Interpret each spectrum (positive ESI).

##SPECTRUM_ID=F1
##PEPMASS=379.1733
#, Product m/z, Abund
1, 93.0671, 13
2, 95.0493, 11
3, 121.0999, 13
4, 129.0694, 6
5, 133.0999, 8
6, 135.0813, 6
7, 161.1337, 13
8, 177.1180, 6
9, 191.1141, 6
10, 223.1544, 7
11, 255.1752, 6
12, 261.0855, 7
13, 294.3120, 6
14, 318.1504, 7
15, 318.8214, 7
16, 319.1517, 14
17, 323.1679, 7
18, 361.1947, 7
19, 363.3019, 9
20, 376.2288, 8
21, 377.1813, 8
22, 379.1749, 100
Mass differences fit C2H4O2 to 319.1517. Fragments with one fitting formula: 129.0694 C10H9+, 95.0493 C6H7O+. tR 4.5 min.

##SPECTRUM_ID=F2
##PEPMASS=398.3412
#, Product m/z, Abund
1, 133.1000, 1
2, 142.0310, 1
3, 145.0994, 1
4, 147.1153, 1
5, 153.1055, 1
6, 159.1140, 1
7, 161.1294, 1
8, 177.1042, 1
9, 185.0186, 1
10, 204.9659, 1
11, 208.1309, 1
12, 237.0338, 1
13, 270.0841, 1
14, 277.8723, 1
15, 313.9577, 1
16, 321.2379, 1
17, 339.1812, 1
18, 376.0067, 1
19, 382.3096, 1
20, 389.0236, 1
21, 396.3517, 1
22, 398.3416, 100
Composition C27H44NO+; not identified further. A better scan would help confirm this. tR 4.6 min.

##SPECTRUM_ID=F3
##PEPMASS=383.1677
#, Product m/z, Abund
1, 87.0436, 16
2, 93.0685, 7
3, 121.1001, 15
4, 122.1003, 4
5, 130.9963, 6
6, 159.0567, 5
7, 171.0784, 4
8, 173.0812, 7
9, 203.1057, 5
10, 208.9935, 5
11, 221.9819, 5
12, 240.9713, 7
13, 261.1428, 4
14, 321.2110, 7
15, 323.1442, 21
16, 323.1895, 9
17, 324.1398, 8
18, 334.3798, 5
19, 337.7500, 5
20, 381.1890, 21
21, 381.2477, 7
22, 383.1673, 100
Tentative composition C17H28NaO8+. tR 4.6 min.

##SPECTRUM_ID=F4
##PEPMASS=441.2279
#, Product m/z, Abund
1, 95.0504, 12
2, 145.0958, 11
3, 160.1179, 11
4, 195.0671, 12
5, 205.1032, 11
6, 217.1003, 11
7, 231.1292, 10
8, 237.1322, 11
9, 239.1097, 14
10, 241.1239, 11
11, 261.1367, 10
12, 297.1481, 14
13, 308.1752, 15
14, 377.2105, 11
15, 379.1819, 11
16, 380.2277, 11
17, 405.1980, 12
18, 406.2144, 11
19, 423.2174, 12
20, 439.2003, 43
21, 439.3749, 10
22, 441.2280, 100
Tentative composition C26H33O6+. A better scan would help confirm this. tR 4.6 min.

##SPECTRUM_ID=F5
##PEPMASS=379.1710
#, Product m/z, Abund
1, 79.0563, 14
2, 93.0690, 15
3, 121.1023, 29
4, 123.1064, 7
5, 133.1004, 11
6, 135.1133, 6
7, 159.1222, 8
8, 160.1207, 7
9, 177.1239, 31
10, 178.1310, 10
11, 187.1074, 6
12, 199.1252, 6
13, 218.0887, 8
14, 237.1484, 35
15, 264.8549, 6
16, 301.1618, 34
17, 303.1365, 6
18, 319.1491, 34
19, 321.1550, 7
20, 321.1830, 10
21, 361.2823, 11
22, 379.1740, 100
Mass differences fit C2H4O2 to 319.1491. Fragments with one fitting formula: 133.1004 C10H13+, 93.0690 C7H9+. tR 4.6 min.

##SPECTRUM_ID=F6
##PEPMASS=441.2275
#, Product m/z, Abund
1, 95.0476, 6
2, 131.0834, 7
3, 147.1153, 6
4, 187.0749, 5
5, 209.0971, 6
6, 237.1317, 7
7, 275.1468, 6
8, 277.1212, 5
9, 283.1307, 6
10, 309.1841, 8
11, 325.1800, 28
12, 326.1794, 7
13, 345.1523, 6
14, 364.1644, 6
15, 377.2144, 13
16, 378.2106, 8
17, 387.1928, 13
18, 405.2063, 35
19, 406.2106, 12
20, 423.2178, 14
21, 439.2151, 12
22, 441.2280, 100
Tentative composition C26H33O6+. tR 4.6 min.

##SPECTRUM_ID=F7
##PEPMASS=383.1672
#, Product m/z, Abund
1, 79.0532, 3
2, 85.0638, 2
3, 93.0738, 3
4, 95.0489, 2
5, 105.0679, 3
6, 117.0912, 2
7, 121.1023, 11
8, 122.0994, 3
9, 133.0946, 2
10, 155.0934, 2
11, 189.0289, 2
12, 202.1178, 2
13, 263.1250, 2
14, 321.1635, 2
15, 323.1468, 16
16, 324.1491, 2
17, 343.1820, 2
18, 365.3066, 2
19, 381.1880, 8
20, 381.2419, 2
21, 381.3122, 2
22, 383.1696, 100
Fragments with one fitting formula: 95.0489 C6H7O+. tR 4.6 min.

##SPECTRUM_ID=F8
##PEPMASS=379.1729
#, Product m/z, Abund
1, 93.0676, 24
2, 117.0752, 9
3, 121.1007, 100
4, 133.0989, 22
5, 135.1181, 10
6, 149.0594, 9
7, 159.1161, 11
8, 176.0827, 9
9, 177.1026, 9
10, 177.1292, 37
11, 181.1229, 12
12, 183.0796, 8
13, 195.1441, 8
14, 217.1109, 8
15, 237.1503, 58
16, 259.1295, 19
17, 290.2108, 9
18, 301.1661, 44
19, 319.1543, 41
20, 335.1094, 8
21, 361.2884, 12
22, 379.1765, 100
Fragments with one fitting formula: 159.1161 C12H15+, 121.1007 C9H13+. tR 4.6 min.

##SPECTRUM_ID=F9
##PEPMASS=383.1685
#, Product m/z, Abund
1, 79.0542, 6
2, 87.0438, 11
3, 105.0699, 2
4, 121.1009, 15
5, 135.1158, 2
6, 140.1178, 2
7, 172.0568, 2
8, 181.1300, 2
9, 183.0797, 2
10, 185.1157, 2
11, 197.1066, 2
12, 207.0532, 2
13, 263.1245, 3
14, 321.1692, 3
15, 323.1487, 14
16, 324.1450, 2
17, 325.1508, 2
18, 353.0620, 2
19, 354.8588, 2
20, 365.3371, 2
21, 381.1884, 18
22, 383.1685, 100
Tentative composition C17H28NaO8+. A better scan would help confirm this. Confidence 0.79. tR 4.6 min.
Peak formulas, by exact mass: 383.1685 = C17H28NaO8+ (precursor); 323.1487 = C17H23O6+ (loss of H5NaO2); 263.1245 = C13H20NaO4+ (loss of C4H8O4); 185.1157 = C10H17O3+ (loss of C7H11NaO5); 183.0797 = C13H11O+; 135.1158 = C10H15+; 121.1009 = C9H13+; 105.0699 = C8H9+; 87.0438 = C4H7O2+; 79.0542 = C6H7+

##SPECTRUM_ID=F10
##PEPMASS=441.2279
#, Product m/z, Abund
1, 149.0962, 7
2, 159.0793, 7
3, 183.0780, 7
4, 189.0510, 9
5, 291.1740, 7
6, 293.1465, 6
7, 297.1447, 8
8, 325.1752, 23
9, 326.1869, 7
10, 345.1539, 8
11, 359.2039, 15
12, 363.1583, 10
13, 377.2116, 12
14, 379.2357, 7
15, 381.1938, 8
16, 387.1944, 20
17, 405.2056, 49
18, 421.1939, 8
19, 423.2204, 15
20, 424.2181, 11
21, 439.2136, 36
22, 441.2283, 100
Mass differences fit 2 H2O to 405.2056, 3 H2O to 387.1944, CH2O2 + H2O to 377.2116. tR 4.6 min.

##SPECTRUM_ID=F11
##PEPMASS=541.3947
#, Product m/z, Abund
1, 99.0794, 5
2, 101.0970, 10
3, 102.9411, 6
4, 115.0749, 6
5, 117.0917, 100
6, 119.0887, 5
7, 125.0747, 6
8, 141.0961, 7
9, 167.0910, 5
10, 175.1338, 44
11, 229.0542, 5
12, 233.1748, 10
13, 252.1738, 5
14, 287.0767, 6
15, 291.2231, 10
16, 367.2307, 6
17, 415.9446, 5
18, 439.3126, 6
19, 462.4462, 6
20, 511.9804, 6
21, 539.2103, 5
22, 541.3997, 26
Composition C27H57O10+; not identified further. tR 4.7 min.

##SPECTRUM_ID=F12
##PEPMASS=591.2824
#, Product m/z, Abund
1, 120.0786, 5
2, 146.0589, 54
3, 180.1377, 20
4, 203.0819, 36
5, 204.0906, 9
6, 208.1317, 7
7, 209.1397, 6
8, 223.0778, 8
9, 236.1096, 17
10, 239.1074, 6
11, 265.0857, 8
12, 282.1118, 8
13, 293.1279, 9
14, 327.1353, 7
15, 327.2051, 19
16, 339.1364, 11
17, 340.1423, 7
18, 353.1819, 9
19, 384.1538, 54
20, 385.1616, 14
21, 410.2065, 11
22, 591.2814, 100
Tentative composition C32H39N4O7+. Confidence 0.54. tR 4.7 min.
Peak formulas, by exact mass: 591.2814 = C32H39N4O7+ (precursor); 410.2065 = C23H28N3O4+ (loss of C9H11NO3); 385.1616 = C20H23N3O5+•; 384.1538 = C20H22N3O5+; 340.1423 = C22H18N3O+; 339.1364 = C24H19O2+; 327.2051 = C20H27N2O2+; 327.1353 = C21H17N3O+•; 293.1279 = C18H17N2O2+; 282.1118 = C17H16NO3+; 265.0857 = C17H13O3+; 209.1397 = C10H17N4O+; 208.1317 = C12H18NO2+; 180.1377 = C11H18NO+; 146.0589 = C9H8NO+

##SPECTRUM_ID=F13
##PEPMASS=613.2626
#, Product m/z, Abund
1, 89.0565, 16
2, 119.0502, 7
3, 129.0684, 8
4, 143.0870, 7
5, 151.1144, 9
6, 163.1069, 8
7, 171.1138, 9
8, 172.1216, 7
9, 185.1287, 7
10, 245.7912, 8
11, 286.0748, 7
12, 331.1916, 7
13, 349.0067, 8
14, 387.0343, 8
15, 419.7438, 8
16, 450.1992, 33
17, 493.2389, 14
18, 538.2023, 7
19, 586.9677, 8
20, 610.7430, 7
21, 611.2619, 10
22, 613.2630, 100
Fragments with one fitting formula: 163.1069 C6H15N2O3+. tR 4.7 min.

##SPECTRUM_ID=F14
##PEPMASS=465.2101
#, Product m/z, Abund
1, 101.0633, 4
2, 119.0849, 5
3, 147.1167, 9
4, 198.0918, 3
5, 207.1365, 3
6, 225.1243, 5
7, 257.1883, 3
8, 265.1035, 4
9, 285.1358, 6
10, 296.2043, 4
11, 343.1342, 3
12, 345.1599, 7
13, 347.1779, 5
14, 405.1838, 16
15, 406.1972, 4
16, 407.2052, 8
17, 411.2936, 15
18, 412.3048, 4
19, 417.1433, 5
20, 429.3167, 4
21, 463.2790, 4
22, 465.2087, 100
Tentative composition C22H34NaO9+. A better scan would help confirm this. tR 4.8 min.

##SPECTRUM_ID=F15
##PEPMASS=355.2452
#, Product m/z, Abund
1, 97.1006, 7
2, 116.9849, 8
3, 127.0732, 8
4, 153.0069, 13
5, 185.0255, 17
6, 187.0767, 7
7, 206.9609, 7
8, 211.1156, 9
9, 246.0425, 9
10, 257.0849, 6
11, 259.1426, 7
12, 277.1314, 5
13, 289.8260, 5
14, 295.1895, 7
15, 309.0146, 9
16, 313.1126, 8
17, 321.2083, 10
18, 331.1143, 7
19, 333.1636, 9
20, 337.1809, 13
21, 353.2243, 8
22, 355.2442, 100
Tentative composition C18H36NaO5+. This ion alone may not settle the call. tR 4.8 min.

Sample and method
Organism or sample type: Homo sapiens
MS platform: maXis
Study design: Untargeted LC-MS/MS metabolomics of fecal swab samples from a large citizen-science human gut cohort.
Clinical group: unhealthy (not otherwise specified)
Material: feces
Extract: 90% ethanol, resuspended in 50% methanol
Dataset: AmericanGut3K dataset
